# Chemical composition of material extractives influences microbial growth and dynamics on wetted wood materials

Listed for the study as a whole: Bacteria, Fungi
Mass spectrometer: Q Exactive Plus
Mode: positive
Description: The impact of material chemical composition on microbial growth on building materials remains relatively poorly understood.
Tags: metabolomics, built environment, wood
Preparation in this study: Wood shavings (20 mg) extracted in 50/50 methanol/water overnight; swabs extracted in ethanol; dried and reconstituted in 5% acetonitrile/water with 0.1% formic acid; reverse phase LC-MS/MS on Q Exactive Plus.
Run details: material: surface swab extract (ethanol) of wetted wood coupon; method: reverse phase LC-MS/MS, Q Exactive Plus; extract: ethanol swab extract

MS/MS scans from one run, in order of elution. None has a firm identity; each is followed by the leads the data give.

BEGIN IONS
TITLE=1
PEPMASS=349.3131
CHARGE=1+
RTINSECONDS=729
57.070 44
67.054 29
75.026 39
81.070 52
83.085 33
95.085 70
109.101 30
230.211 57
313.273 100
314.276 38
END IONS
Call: Small ions: 83.085 C6H11+, 57.070 C4H9+.

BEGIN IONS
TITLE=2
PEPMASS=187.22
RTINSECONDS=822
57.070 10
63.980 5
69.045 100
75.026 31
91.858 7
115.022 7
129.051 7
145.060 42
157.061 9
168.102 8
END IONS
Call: No confident match or formula.

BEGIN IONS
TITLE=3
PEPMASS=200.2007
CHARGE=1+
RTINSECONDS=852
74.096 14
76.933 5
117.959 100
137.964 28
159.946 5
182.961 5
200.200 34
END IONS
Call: Reads as inorganic or metal-containing ion. (p = 0.80)
